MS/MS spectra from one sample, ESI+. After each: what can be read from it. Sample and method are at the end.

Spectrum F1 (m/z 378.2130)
294.136 999
97.065 540 C6H9O+
123.081 471 C8H11O+
99.044 445 C5H7O2+
292.201 413
115.076 387 C6H11O2+
360.187 382
360.245 355
123.117 345 C9H15+
141.090 313 C8H13O2+
101.060 310 C5H9O2+
121.101 282 C9H13+
95.086 282 C7H11+
140.142 269
113.060 262 C6H9O2+
336.150 240
99.080 236 C6H11O+
125.096 210 C8H13O+
164.106 197 C10H14NO+
294.100 192
285.072 187
109.101 186 C8H13+
Which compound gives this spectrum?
Ion formula probably C17H32NO8+. The call may need more than this one scan. (p = 0.67). Eluted at 7.7 min.

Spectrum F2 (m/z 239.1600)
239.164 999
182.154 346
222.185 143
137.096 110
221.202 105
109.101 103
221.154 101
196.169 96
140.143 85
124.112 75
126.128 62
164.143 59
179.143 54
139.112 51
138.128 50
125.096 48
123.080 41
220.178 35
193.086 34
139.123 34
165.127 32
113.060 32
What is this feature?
Unknown. Eluted at 7.9 min.

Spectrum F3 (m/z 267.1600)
135.044 999 C8H7O2+ loss of C7H16O2
267.159 991 C15H23O4+ precursor
149.060 761 C9H9O2+ loss of C6H14O2
151.075 661 C9H11O2+ loss of C6H12O2
119.049 387 C8H7O+ loss of C7H16O3
137.060 220 C8H9O2+ loss of C7H14O2
169.086 82 C9H13O3+ loss of C6H10O
249.185 63
109.101 54 C8H13+ loss of C7H10O4
123.117 50 C9H15+ loss of C6H8O4
123.081 50 C8H11O+ loss of C7H12O3
121.101 49 C9H13+ loss of C6H10O4
113.060 46 C6H9O2+ loss of C9H14O2
191.179 34
210.185 34
95.086 34
151.148 32
109.065 31
139.112 29
135.117 26
221.117 26
165.128 24
Best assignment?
Likely formula C15H22O4 ([M+H]+, ion C15H23O4+). (p = 0.72). Eluted at 8.7 min.

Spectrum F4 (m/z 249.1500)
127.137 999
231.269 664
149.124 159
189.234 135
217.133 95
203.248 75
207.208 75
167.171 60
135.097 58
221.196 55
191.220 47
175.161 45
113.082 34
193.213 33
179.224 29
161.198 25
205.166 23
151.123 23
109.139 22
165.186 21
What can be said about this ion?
Ion formula C15H21O3+; adduct and structure open. This scan alone may not settle the call. Much of the strong signal is not assigned to this ion. Eluted at 8.7 min.

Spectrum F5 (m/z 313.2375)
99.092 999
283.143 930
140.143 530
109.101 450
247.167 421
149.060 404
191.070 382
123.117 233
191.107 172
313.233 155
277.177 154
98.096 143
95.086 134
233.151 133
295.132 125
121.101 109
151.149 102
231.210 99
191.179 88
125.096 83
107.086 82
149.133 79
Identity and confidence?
Low-mass fragments fit 151.149 C11H19+, 149.133 C11H17+, 140.143 C9H18N+, 123.117 C9H15+, 121.101 C9H13+, 109.101 C8H13+, 107.086 C8H11+, 99.092 C5H11N2+, 98.096 C6H12N+, 95.086 C7H11+. Eluted at 8.8 min.

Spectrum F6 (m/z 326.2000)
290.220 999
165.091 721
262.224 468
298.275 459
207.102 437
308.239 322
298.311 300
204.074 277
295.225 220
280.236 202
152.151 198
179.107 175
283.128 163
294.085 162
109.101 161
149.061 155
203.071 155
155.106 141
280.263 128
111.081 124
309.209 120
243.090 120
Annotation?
Low-mass fragments fit 109.101 C8H13+. Eluted at 8.8 min.

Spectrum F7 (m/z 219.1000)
219.101 999 C13H15O3+ precursor
149.060 142 C9H9O2+ loss of C4H6O
190.094 77
191.070 47 C11H11O3+ loss of C2H4
189.091 41 C12H13O2+ loss of CH2O
95.049 40 C6H7O+ loss of C7H8O2
201.127 34
177.091 31 C11H13O2+ loss of C2H2O
190.131 29
162.099 29
96.053 28
147.081 28 C10H11O+ loss of C3H4O2
191.107 27 C12H15O2+ loss of CO
173.096 27 C12H13O+ loss of CH2O2
148.084 25
176.083 21 C11H12O2+•
175.112 20 C12H15O+ loss of CO2
175.076 20 C11H11O2+ loss of C2H4O
176.115 20
135.081 19 C9H11O+ loss of C4H4O2
163.075 18 C10H11O2+ loss of C3H4O
161.096 18 C11H13O+ loss of C2H2O2
Annotation?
Likely formula C13H14O3 ([M+H]+, ion C13H15O3+). (p = 0.75). Eluted at 8.9 min.

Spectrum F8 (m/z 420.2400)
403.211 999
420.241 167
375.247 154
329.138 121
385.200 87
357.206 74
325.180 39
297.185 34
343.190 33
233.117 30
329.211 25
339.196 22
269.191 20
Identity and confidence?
Ranked ion formulas (unconfirmed): C23H34NO6+ (80% of fragment height). Eluted at 9.0 min.

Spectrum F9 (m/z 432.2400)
119.049 999 C8H7O+
105.070 461 C8H9+
414.171 427
267.122 314 C14H19O5+ loss of C10H15NO
374.245 294 C23H34O4+•
133.085 175
184.134 174 C10H18NO2+
113.060 153 C6H9O2+
249.112 146 C14H17O4+ loss of C10H17NO2
98.984 131
99.045 109 C5H7O2+
121.065 104 C8H9O+
100.113 79
310.310 74
91.053 74
177.113 73
261.927 72
95.086 71 C7H11+
109.102 69 C8H13+
183.101 67 C10H15O3+
147.064 67 C6H11O4+
128.137 62
Which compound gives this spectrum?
Ion formula probably C24H34NO6+. This scan alone may not settle the call. (p = 0.73). Eluted at 9.1 min.

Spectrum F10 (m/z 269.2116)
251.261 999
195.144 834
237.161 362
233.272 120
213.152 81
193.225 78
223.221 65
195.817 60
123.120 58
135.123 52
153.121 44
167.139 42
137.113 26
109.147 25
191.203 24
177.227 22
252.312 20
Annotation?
Ion formula C16H29O3+; adduct and structure open. This scan alone may not settle the call. Much of the strong signal is not assigned to this ion. Eluted at 9.2 min.

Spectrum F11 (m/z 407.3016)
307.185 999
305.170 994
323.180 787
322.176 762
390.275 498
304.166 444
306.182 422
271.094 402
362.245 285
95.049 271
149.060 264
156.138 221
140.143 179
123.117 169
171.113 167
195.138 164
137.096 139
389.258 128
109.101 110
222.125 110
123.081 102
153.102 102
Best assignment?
Ion formula probably C22H39N4O3+. This scan alone may not settle the call. Eluted at 9.2 min.

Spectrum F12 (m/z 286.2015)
186.149 999 C10H20NO2+ loss of C5H8O2
146.117 306 C7H16NO2+ loss of C8H12O2
129.091 222 C7H13O2+ loss of C8H15NO2
269.173 185 C15H25O4+ loss of NH3
250.189 166
229.122 151
123.116 140 C9H15+ loss of C6H13NO4
195.138 126 C12H19O2+ loss of C3H9NO2
251.200 113
230.126 93
128.107 88 C7H14NO+ loss of C8H14O3
109.101 80 C8H13+ loss of C7H15NO4
268.229 76
151.112 74 C10H15O+ loss of C5H13NO3
135.081 70 C9H11O+ loss of C6H17NO3
99.080 62 C6H11O+ loss of C9H17NO3
181.967 55
266.090 55
133.832 54
215.274 52
180.931 51
What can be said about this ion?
Ion formula probably C15H28NO4+. (p = 0.65). Eluted at 9.3 min.

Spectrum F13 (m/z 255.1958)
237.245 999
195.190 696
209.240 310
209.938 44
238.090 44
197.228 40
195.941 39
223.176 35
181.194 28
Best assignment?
Ion formula C15H27O3+; adduct and structure open. This scan alone may not settle the call. Much of the strong signal is not assigned to this ion. Eluted at 9.3 min.

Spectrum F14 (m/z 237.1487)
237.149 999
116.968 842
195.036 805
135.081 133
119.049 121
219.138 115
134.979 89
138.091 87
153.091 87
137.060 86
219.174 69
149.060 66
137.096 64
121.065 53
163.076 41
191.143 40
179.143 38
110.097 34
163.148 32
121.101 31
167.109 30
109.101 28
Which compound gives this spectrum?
Likely formula C14H20O3 ([M+H]+, ion C14H21O3+). Much of the strong signal is not assigned to this ion. Eluted at 9.4 min.

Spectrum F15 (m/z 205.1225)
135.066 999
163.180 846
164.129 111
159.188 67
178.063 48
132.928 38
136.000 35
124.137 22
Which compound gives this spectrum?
Ion formula C13H17O2+; adduct and structure open. This scan alone may not settle the call. Much of the strong signal is not assigned to this ion. Eluted at 9.5 min.

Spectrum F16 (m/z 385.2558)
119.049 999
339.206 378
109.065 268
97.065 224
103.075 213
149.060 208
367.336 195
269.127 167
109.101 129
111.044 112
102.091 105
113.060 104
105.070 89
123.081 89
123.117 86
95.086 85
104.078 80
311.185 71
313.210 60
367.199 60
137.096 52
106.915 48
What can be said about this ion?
Low-mass fragments fit 123.117 C9H15+, 109.101 C8H13+, 105.070 C8H9+, 95.086 C7H11+. Eluted at 9.7 min.

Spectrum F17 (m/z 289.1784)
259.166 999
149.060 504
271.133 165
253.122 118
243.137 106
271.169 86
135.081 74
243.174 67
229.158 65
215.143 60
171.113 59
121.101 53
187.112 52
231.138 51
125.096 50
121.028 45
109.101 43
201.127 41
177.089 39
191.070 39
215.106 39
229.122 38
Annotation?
Mass differences fit C2H6O to 243.137. Low-mass fragments fit 121.101 C9H13+. Eluted at 9.7 min.

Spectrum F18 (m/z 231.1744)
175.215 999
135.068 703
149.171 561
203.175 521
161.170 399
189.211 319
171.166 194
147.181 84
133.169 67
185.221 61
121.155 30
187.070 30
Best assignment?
Ion formula C16H23O+; adduct and structure open. This scan alone may not settle the call. Much of the strong signal is not assigned to this ion. Eluted at 9.9 min.

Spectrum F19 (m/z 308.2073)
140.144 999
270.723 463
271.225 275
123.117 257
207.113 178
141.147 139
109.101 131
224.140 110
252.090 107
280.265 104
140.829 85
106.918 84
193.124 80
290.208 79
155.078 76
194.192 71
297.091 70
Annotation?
Low-mass fragments fit 140.144 C9H18N+. Eluted at 9.9 min.

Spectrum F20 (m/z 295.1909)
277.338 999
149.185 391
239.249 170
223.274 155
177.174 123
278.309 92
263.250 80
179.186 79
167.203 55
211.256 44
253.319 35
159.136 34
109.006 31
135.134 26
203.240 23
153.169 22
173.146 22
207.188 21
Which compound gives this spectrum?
Ion formula probably C17H27O4+. This scan alone may not settle the call. Much of the strong signal is not assigned to this ion. Eluted at 10.0 min.

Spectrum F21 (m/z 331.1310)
331.131 999 C15H24O6P+ precursor
175.016 829 C6H8O4P+ loss of C9H16O2
231.078 247 C10H16O4P+ loss of C5H8O2
275.068 216 C11H16O6P+ loss of C4H8
101.060 92 C5H9O2+
227.047 75 C10H12O4P+ loss of C5H12O2
149.060 25
181.026 22
What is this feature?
Ion formula probably C15H24O6P+. (p = 0.50). Eluted at 10.1 min.
Structure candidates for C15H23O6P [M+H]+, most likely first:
- 0.15 CCCCOP(=O)(OCC1(CO)COC1)Oc1ccccc1 (in silico)
- 0.85 none of these

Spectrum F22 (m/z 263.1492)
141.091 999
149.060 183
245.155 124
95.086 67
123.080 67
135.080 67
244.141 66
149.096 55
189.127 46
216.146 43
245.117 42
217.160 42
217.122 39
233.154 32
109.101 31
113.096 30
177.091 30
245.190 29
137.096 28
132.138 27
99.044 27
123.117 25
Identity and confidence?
Ranked ion formulas (unconfirmed): C12H23O6+ (59% of fragment height); C13H19N4O2+ (77% of fragment height). Low-mass fragments fit 95.086 C7H11+. Eluted at 10.1 min.

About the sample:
Species: Homo sapiens
MS platform: LTQ Orbitrap Velos
Sample: treatment: mock infection; time: 24 h; material: primary human airway epithelial cells; method: lipidomics LC-MS/MS positive mode, HSS T3 column, LTQ Orbitrap Velos
Data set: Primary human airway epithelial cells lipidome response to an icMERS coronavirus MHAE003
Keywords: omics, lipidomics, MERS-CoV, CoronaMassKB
